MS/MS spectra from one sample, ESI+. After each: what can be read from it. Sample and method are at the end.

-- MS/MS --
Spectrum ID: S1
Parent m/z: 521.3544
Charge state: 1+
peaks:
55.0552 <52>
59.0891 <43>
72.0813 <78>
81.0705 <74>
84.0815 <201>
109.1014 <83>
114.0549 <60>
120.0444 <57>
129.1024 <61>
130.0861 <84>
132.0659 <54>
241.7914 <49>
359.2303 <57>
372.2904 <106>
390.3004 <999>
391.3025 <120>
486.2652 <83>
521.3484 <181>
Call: By mass alone: 132.0659 C5H10NO3+, 130.0861 C6H12NO2+, 129.1024 C6H13N2O+, 120.0444 C7H6NO+, 114.0549 C5H8NO2+, 109.1014 C8H13+, 84.0815 C5H10N+, 81.0705 C6H9+, 72.0813 C4H10N+. No formula scored well. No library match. Eluted at 248 s.

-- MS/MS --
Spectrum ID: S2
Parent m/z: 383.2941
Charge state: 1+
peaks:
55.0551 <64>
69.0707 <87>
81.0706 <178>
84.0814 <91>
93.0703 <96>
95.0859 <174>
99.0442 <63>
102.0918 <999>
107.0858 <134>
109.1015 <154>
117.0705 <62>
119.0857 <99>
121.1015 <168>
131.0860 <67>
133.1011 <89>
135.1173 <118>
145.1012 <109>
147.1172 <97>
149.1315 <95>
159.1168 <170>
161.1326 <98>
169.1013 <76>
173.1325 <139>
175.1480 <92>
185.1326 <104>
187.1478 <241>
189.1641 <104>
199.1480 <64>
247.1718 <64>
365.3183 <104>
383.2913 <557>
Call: By mass alone: 173.1325 C13H17+, 169.1013 C13H13+, 161.1326 C12H17+, 159.1168 C12H15+, 147.1172 C11H15+, 145.1012 C11H13+, 135.1173 C10H15+, 133.1011 C10H13+, 131.0860 C10H11+, 121.1015 C9H13+, 119.0857 C9H11+, 117.0705 C9H9+, 109.1015 C8H13+, 107.0858 C8H11+, 102.0918 C5H12NO+, 99.0442 C5H7O2+, 95.0859 C7H11+, 93.0703 C7H9+, 84.0814 C5H10N+. No formula scored well. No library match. Eluted at 406 s.

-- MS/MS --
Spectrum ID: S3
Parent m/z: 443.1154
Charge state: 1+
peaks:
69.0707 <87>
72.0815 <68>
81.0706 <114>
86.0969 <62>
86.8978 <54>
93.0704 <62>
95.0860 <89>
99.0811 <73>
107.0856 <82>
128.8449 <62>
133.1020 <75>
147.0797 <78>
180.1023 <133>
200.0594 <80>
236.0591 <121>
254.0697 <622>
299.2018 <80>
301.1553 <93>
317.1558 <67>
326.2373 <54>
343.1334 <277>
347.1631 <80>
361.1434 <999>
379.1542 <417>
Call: By mass alone: 107.0856 C8H11+, 99.0811 C6H11O+, 95.0860 C7H11+, 93.0704 C7H9+, 86.0969 C5H12N+. Formula candidates: C15H27N2O9S2+ (score 0.16, explains 66%). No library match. Eluted at 196 s.

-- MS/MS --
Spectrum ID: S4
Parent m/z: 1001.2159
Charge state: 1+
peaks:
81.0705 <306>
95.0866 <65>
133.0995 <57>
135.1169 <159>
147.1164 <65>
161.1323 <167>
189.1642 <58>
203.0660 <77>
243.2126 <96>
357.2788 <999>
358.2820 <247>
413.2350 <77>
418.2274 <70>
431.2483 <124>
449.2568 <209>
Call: By mass alone: 135.1169 C10H15+, 81.0705 C6H9+. No formula scored well. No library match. Eluted at 309 s.

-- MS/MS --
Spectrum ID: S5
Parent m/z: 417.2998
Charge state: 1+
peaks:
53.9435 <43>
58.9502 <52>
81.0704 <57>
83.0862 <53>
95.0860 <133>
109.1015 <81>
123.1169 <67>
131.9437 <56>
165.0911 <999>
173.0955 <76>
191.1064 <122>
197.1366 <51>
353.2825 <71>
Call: C26H41O4+; most likely C26H40O4 as [M+H]+. No structure assigned. Confidence 0.83. Eluted at 444 s.
Peak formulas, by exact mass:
  81.0704 C6H9+
  83.0862 C6H11+
  95.0860 C7H11+
  109.1015 C8H13+
  123.1169 C9H15+
  165.0911 C10H13O2+
  173.0955 C12H13O+
  191.1064 C12H15O2+

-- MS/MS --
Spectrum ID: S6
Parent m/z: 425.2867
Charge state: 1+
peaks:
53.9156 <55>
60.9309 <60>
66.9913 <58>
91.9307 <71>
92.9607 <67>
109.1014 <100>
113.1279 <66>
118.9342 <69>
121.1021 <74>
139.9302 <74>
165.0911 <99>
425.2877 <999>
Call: [M+Na]+ of C22H42O6; a weak lead is Span 40, CCCCCCCCCCCCCCCC(=O)OCC(O)C1OCC(O)C1O or something close to it. Eluted at 477 s.

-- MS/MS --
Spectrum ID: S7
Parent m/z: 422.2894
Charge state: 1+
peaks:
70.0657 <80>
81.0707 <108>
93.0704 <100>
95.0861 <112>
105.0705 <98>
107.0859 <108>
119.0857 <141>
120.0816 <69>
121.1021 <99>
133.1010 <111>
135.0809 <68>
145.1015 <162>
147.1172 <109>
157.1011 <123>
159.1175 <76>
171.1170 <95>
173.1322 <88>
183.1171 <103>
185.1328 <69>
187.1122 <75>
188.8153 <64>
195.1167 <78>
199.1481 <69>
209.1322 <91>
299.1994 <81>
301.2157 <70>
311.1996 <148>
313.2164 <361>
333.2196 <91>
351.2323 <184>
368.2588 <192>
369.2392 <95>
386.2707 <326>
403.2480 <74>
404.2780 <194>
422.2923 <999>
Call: Best ion formula, uncertain: C24H40NO5+. This ion alone may not settle the call. Confidence 0.53. Eluted at 217 s.
Peak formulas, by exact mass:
  81.0707 C6H9+
  93.0704 C7H9+
  95.0861 C7H11+
  105.0705 C8H9+
  107.0859 C8H11+
  119.0857 C9H11+
  121.1021 C9H13+
  133.1010 C10H13+
  135.0809 C9H11O+
  145.1015 C11H13+
  147.1172 C11H15+
  157.1011 C12H13+
  159.1175 C12H15+
  171.1170 C13H15+
  173.1322 C13H17+
  183.1171 C14H15+
  185.1328 C14H17+
  187.1122 C13H15O+
  195.1167 C15H15+
  199.1481 C15H19+
  209.1322 C16H17+
  313.2164 C21H29O2+ loss of C3H11NO3
  351.2323 C24H31O2+ loss of H9NO3
  368.2588 C24H34NO2+ loss of 3 H2O
  386.2707 C24H36NO3+ loss of 2 H2O
  422.2923 precursor

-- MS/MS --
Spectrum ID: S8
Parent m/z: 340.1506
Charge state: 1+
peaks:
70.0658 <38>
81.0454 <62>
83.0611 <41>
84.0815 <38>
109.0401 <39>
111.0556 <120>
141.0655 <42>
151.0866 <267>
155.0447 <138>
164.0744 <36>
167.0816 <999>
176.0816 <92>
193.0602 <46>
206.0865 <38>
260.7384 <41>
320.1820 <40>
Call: By mass alone: 167.0816 C8H11N2O2+, 151.0866 C8H11N2O+, 111.0556 C5H7N2O+, 81.0454 C4H5N2+. Formula candidates: C15H22N3O6+ (score 0.12, explains 53%). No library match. Eluted at 141 s.

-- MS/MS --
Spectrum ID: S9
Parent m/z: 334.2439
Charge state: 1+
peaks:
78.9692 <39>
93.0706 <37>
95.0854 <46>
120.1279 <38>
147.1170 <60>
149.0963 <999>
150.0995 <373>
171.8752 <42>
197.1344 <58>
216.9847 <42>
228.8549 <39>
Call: No formula scored well. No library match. Eluted at 321 s.

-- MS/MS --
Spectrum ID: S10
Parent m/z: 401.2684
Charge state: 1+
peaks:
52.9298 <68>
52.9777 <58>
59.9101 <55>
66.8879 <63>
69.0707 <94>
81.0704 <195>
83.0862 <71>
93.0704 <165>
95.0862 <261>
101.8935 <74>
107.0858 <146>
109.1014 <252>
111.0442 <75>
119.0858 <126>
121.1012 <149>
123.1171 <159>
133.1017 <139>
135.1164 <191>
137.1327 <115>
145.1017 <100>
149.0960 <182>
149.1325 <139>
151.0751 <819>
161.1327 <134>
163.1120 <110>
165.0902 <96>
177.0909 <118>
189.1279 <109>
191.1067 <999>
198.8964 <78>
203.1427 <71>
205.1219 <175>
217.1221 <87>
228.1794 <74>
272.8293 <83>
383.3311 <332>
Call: C25H37O4+; most likely C25H36O4 as [M+H]+. No structure assigned. Likely class: Prenol lipids. Confidence 0.89. Eluted at 379 s.
Ranked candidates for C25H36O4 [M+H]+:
  11'-carboxy-gamma-tocotrienol, CC(=CCCC1(C)CCc2cc(O)c(C)c(C)c2O1)CCC=C(C)CCC(=O)O, p=0.56
  other, p=0.44
Peak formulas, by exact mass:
  69.0707 C5H9+
  81.0704 C6H9+
  83.0862 C6H11+
  93.0704 C7H9+
  95.0862 C7H11+
  107.0858 C8H11+
  109.1014 C8H13+
  111.0442 C6H7O2+
  119.0858 C9H11+
  121.1012 C9H13+
  123.1171 C9H15+
  133.1017 C10H13+
  135.1164 C10H15+
  137.1327 C10H17+
  145.1017 C11H13+
  149.0960 C10H13O+
  149.1325 C11H17+
  151.0751 C9H11O2+
  161.1327 C12H17+
  163.1120 C11H15O+
  177.0909 C11H13O2+
  189.1279 C13H17O+
  191.1067 C12H15O2+
  203.1427 C14H19O+ loss of C11H18O3
  205.1219 C13H17O2+ loss of C12H20O2
  217.1221 C14H17O2+ loss of C11H20O2

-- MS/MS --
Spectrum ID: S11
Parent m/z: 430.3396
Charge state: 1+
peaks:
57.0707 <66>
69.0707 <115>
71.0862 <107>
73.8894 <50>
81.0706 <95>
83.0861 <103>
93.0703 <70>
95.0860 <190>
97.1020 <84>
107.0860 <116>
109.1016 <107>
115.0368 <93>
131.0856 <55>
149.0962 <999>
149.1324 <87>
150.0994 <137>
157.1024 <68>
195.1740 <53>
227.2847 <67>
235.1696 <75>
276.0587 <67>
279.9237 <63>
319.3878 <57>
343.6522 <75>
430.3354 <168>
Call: Best ion formula, uncertain: C28H45O3+. The selected precursor is its M+1 isotope peak. Confidence 0.80. Eluted at 412 s.

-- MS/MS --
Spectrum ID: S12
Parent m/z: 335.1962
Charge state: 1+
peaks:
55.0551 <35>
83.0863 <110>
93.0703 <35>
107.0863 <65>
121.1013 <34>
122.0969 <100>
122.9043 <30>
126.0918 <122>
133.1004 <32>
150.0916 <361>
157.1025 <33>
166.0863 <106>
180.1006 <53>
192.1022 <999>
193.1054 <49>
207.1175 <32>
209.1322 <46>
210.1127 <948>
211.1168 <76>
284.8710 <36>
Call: Best ion formula, uncertain: C18H27N2O4+. Confidence 0.51. Eluted at 289 s.
Peak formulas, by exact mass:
  83.0863 C6H11+
  107.0863 C8H11+
  122.0969 C8H12N+
  126.0918 C7H12NO+
  150.0916 C9H12NO+ loss of C9H15NO3
  166.0863 C9H12NO2+ loss of C9H15NO2
  192.1022 C11H14NO2+ loss of C7H13NO2
  209.1322 C16H17+ loss of C2H10N2O4
  210.1127 C11H16NO3+ loss of C7H11NO

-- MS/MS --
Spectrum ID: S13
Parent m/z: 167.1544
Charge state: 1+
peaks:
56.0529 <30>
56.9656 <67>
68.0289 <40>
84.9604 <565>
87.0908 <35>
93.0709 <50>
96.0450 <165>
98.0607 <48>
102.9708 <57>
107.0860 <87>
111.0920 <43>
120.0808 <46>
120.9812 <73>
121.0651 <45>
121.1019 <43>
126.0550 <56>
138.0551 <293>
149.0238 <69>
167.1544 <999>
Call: Best ion formula, uncertain: C10H19N2+. This ion alone may not settle the call. Some main peaks are unassigned, so the spectrum may be mixed. Eluted at 135 s.

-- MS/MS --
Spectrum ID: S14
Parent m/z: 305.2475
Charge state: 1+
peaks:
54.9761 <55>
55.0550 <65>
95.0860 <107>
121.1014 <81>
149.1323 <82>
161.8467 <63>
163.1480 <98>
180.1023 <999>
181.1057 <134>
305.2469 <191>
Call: Ion formula C20H33O2+; adduct and structure open. Some main peaks are unassigned, so the spectrum may be mixed. Eluted at 340 s.

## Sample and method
Species: Rattus norvegicus
Instrument: Q Exactive
Strain: Sprague Dawley
Material: feces
Treatment: prebiotic diet (GOS and polydextrose)
Sleep: ad libitum
Method: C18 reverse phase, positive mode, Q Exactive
Latitude and longitude as deposited: 42.06 N, 87.67 W
Extract: methanol-water methanol-water (1:1)
Time: time point 3
Study: ONR Primary - Stool and Plasma
